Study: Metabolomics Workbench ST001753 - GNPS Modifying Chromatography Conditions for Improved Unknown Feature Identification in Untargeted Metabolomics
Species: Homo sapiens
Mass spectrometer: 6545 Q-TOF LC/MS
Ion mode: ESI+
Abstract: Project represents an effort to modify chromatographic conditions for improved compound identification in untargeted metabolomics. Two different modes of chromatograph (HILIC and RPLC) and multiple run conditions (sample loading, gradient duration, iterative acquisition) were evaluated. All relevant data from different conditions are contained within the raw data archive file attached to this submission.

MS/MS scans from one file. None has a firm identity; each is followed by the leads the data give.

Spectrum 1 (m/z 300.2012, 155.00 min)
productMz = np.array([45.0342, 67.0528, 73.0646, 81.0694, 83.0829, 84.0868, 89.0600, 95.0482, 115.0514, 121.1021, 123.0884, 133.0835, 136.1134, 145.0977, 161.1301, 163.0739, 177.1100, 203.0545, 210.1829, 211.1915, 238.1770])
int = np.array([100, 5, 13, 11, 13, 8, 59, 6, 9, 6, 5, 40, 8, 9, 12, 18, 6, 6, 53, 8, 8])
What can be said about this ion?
Likely Hexaethylene glycol, OCCOCCOCCOCCOCCOCCO (C12H26O7, [M+NH4]+). This scan alone may not settle the call. Confidence 0.85.
Chance of each structure for C12H26O7 [M+NH4]+: Hexaethylene glycol, OCCOCCOCCOCCOCCOCCO, p=0.85; something else, p=0.15
Peak assignments: 45.0342 = C2H5O+; 73.0646 = C4H9O+; 81.0694 = C6H9+; 89.0600 = C4H9O2+; 95.0482 = C6H7O+; 163.0739 = C10H11O2+

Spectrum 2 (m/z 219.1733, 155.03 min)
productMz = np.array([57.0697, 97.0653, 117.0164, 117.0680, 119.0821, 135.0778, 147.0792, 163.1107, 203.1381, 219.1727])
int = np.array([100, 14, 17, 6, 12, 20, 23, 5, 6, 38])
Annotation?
Tentative composition C15H23O+. May be an in-source fragment. Confidence 0.81.
Peak assignments: 57.0697 = C4H9+; 97.0653 = C6H9O+; 147.0792 = C10H11O+ (loss of C5H12); 163.1107 = C11H15O+ (loss of C4H8); 219.1727 = precursor

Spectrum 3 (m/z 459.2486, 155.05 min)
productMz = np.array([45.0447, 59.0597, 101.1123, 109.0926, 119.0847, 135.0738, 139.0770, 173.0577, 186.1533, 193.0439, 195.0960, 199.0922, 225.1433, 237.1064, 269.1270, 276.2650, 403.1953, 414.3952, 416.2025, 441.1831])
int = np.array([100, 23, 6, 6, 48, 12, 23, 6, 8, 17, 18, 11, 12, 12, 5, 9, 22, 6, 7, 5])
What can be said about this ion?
Small ions: 119.0847 C9H11+, 59.0597 C2H7N2+. Formula: undetermined. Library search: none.
